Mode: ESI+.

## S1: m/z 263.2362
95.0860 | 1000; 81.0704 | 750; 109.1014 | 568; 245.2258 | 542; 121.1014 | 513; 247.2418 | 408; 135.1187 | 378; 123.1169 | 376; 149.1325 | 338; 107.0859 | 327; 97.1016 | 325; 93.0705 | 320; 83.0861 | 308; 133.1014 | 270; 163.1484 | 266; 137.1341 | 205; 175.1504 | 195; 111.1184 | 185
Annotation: Precursor loses H2O to 245.2258. Tentative formulas, best first: C18H31O+ 0.95. Assuming C18H31O+: fragments: 163.1484 C12H19+, 149.1325 C11H17+, 133.1014 C10H13+, 123.1169 C9H15+, 121.1014 C9H13+, 109.1014 C8H13+, 107.0859 C8H11+, 97.1016 C7H13+, 95.0860 C7H11+, 93.0705 C7H9+, 83.0861 C6H11+, 81.0704 C6H9+. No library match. It comes off at 7.1 min.

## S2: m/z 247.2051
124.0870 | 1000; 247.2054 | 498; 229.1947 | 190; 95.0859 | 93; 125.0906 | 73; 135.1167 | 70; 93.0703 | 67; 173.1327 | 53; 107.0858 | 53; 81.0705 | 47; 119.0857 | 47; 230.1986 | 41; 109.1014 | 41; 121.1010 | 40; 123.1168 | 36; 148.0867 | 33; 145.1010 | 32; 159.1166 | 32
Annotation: Composition C17H27O+; not identified further. It comes off at 7.1 min.

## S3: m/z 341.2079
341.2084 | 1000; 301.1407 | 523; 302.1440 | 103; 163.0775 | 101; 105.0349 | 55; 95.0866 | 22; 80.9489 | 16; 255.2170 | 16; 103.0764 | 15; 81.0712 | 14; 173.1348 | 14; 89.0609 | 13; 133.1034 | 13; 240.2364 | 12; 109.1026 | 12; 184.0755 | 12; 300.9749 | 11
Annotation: Best ion formula, uncertain: C20H30NaO3+. This ion alone may not settle the call. It comes off at 7.1 min.

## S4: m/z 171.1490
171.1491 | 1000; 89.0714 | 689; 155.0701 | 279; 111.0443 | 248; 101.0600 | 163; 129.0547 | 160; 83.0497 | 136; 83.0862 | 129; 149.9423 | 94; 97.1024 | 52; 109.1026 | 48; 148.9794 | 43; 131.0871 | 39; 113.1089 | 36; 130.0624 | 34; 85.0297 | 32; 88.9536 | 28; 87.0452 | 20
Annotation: Ion C9H19N2O+, likely [M+H]+ of C9H18N2O; structure open. (p = 0.74). It comes off at 7.1 min.
Annotated peaks: 83.0497 C5H7O+ (C4H12N2 lost); 83.0862 C6H11+ (C3H8N2O lost); 89.0714 C3H9N2O+ (C6H10 lost); 97.1024 C7H13+ (C2H6N2O lost); 109.1026 C8H13+ (CH6N2O lost); 171.1491 C9H19N2O+ precursor

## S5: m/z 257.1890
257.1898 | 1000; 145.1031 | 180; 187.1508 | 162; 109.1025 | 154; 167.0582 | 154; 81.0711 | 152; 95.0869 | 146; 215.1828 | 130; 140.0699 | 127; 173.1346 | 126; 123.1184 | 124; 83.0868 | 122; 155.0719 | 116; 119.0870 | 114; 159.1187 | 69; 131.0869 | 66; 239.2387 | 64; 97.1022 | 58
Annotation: Composition C18H25O+; not identified further. This scan alone may not settle the call. It comes off at 7.1 min.

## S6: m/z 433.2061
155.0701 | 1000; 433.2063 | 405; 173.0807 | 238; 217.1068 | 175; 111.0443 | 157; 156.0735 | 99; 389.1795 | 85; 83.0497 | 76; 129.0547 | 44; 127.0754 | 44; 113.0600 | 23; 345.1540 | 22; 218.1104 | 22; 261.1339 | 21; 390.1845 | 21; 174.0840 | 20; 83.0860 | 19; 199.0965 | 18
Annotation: Tentatively 1,4,7,14,17,20-hexaoxacyclohexacosane-8,13,21,26-tetrone, O=C1CCCCC(=O)OCCOCCOC(=O)CCCCC(=O)OCCOCCO1 (C20H32O10, [M+H]+). Likely class: Carboxylic acids and derivatives. (p = 0.67). It comes off at 7.2 min.
Structure candidates for C20H32O10 [M+H]+, most likely first: 1,4,7,14,17,20-hexaoxacyclohexacosane-8,13,21,26-tetrone, O=C1CCCCC(=O)OCCOCCOC(=O)CCCCC(=O)OCCOCCO1: 0.67; none of these: 0.33
Annotated peaks: 83.0497 C5H7O+; 111.0443 C6H7O2+; 127.0754 C7H11O2+; 129.0547 C6H9O3+; 155.0701 C8H11O3+; 173.0807 C8H13O4+; 217.1068 C10H17O5+; 433.2063 C20H33O10+ precursor

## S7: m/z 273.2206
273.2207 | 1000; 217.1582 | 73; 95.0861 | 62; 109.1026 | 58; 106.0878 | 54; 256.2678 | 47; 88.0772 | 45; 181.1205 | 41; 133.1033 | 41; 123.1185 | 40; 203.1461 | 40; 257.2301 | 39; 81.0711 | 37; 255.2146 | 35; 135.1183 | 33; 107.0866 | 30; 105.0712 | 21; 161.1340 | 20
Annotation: Composition C19H29O+; not identified further. It comes off at 7.2 min.

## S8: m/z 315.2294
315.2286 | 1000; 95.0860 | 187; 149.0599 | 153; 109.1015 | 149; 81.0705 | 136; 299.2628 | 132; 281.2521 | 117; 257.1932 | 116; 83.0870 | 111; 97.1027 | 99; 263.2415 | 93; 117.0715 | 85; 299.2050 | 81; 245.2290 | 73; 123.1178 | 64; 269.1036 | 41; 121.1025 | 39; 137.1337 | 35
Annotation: Composition C19H32NaO2+; not identified further. This ion alone may not settle the call. It comes off at 7.2 min.

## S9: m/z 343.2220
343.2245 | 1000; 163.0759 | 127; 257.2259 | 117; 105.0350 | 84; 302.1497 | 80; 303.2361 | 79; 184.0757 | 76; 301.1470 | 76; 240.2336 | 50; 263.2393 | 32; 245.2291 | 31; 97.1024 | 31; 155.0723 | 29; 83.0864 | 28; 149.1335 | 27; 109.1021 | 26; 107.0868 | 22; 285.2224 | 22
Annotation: Fragments with one fitting formula: 149.1335 C11H17+, 109.1021 C8H13+, 97.1024 C7H13+, 83.0864 C6H11+. No confident formula. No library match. It comes off at 7.3 min.

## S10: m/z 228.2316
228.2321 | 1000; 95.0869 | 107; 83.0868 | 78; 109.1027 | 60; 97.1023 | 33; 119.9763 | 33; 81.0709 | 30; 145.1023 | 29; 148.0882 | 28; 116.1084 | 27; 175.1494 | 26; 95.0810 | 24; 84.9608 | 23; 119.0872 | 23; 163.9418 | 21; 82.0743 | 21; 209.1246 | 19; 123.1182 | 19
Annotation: Best ion formula, uncertain: C14H30NO+. It comes off at 7.3 min.

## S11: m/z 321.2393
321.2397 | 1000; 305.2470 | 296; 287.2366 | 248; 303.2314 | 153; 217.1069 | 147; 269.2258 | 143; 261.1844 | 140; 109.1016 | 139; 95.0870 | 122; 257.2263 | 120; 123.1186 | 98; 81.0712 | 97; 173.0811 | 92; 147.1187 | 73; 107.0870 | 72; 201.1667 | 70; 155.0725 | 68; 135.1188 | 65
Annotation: Best ion formula, uncertain: C18H34NaO3+. This scan alone may not settle the call. It comes off at 7.3 min.

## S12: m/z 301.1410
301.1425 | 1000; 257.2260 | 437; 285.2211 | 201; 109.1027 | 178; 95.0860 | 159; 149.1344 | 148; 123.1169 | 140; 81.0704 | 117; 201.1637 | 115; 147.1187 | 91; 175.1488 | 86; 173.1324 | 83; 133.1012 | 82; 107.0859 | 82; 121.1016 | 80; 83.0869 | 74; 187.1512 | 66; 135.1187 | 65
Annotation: Composition C16H22NaO4+; not identified further. This ion alone may not settle the call. It comes off at 7.3 min.

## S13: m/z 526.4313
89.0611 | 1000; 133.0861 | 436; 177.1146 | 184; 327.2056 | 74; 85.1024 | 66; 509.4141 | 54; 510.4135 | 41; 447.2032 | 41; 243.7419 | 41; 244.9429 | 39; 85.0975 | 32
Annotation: Composition C27H60NO8+; not identified further. This scan alone may not settle the call. It comes off at 7.4 min.

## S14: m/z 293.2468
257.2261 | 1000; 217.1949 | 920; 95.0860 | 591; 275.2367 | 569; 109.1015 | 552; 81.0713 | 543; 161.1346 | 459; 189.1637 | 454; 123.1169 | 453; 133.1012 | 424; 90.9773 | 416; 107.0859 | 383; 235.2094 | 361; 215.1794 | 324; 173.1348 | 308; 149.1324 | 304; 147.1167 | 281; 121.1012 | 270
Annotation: Precursor loses H2O to 275.2367, 2 H2O to 257.2261. Tentative formulas, best first: C19H33O2+ 0.93. Assuming C19H33O2+: fragments: 275.2367 C19H31O+, 257.2261 C19H29+, 217.1949 C16H25+, 215.1794 C16H23+, 189.1637 C14H21+, 149.1324 C11H17+, 147.1167 C11H15+, 133.1012 C10H13+, 123.1169 C9H15+, 121.1012 C9H13+, 109.1015 C8H13+, 107.0859 C8H11+, 95.0860 C7H11+. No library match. It comes off at 7.4 min.

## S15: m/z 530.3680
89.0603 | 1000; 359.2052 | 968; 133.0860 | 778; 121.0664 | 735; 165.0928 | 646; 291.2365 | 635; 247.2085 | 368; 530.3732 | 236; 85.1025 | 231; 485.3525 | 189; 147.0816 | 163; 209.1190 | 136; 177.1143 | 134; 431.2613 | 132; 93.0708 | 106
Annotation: Fragments with one fitting formula: 93.0708 C7H9+, 89.0603 C4H9O2+. Often a marker: 89.0603 (polyethylene glycol unit); isomers are possible. No confident formula. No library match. It comes off at 7.4 min.

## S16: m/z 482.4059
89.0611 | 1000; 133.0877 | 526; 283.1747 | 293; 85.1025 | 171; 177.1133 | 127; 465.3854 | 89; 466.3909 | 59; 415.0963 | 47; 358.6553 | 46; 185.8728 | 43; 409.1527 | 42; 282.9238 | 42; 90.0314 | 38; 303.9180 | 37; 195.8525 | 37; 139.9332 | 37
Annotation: Composition C25H56NO7+; not identified further. This scan alone may not settle the call. It comes off at 7.4 min.

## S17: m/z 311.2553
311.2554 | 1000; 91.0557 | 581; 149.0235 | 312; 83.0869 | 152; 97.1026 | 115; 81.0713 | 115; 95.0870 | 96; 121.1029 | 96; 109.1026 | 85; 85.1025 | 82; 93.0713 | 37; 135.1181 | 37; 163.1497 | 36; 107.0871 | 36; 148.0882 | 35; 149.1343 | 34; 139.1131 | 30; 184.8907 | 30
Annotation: No confident formula. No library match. It comes off at 7.4 min.

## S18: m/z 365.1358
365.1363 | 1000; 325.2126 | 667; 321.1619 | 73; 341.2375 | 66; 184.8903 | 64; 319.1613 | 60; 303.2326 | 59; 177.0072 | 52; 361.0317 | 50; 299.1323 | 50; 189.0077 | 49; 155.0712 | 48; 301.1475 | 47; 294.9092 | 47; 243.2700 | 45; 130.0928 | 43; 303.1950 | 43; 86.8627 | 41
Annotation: Fragments with one fitting formula: 155.0712 C8H11O3+. No confident formula. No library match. It comes off at 7.4 min.

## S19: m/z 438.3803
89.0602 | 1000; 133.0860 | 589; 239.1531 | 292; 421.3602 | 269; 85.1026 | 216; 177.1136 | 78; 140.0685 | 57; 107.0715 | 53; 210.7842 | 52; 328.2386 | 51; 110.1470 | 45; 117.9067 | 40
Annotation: Ion C23H52NO6+, likely [M+NH4]+ of C23H48O6; structure open. Likely class: Organooxygen compounds. This scan alone may not settle the call. (p = 0.80). It comes off at 7.4 min.
Structure candidates for C23H48O6 [M+NH4]+, most likely first: 2-[2-[2-[2-(2-tridecoxyethoxy)ethoxy]ethoxy]ethoxy]ethanol, CCCCCCCCCCCCCOCCOCCOCCOCCOCCO: 0.10; CCCCCCCCCCCC(C)OCCOCCOCCOCCOCCO (in silico): 0.06; CCCCCCCC(CCCCC)OCCOCCOCCOCCOCCO: 0.03; none of these: 0.81
Annotated peaks: 107.0715 C4H11O3+

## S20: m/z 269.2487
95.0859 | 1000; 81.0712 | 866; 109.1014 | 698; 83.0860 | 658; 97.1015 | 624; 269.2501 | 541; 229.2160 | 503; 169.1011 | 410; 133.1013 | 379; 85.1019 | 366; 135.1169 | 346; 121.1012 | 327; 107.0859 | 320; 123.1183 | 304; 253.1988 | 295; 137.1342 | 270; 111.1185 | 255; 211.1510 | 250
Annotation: Fragments with one fitting formula: 109.1014 C8H13+, 97.1015 C7H13+, 95.0859 C7H11+, 85.1019 C6H13+, 83.0860 C6H11+. No confident formula. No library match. It comes off at 7.4 min.

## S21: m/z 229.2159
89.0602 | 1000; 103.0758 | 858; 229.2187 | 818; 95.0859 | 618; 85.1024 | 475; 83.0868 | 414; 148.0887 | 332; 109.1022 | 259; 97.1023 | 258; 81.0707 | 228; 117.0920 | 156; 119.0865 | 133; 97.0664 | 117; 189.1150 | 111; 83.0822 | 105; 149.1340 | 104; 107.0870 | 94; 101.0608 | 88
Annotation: Tentative formulas, best first: C14H29O2+ 0.66. If right, neutral C14H28O2, [M+H]+. Assuming C14H29O2+: fragments: 117.0920 C6H13O2+, 109.1022 C8H13+, 103.0758 C5H11O2+, 101.0608 C5H9O2+, 97.1023 C7H13+, 95.0859 C7H11+, 85.1024 C6H13+, 83.0868 C6H11+, 81.0707 C6H9+. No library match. It comes off at 7.5 min.

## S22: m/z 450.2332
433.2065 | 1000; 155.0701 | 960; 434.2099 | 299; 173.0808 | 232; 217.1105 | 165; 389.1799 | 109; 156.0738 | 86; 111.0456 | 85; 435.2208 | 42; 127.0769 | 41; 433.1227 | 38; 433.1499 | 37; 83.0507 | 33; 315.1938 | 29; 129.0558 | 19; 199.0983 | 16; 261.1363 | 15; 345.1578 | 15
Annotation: [M+NH4]+ of C20H32O10, probably 1,4,7,14,17,20-hexaoxacyclohexacosane-8,13,21,26-tetrone, O=C1CCCCC(=O)OCCOCCOC(=O)CCCCC(=O)OCCOCCO1. Likely class: Carboxylic acids and derivatives. (p = 0.74). It comes off at 7.5 min.
Structure candidates for C20H32O10 [M+NH4]+, most likely first: 1,4,7,14,17,20-hexaoxacyclohexacosane-8,13,21,26-tetrone, O=C1CCCCC(=O)OCCOCCOC(=O)CCCCC(=O)OCCOCCO1: 0.74; none of these: 0.26
Annotated peaks: 155.0701 C8H11O3+; 173.0808 C8H13O4+; 217.1105 C13H15NO2+•; 389.1799 C18H29O9+ (C2H7NO lost); 433.2065 C20H33O10+ (NH3 lost)

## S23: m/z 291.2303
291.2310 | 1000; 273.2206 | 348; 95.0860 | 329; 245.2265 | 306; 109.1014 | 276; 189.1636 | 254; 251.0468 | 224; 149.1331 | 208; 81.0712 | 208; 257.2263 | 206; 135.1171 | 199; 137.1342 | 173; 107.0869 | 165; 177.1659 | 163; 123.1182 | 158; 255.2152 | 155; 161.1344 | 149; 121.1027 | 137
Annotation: Precursor loses H2O to 273.2206, CH2O2 to 245.2265. Fragments with one fitting formula: 135.1171 C10H15+, 109.1014 C8H13+, 95.0860 C7H11+. No confident formula. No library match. It comes off at 7.5 min.

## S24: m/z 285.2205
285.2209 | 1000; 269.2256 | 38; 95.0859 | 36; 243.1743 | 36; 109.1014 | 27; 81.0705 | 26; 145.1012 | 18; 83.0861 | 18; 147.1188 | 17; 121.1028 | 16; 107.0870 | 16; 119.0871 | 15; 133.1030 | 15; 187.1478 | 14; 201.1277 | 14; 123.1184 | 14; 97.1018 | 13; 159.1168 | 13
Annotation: Composition C20H29O+; not identified further. It comes off at 7.5 min.

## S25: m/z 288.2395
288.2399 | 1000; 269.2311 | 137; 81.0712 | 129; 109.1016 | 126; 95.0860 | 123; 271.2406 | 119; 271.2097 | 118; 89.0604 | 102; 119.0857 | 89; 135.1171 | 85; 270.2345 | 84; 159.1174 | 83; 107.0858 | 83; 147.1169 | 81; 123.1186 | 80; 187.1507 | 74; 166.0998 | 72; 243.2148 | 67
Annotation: Best ion formula, uncertain: C20H31O+. The selected precursor is its M+1 isotope peak. It comes off at 7.5 min.

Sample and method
Acquired on: Q Exactive
Study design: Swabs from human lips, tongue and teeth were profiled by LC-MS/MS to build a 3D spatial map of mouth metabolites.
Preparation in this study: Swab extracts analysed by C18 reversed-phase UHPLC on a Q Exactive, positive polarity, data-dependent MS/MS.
Run type: standard
Method: C18 RP-UHPLC, Q Exactive, positive mode
Data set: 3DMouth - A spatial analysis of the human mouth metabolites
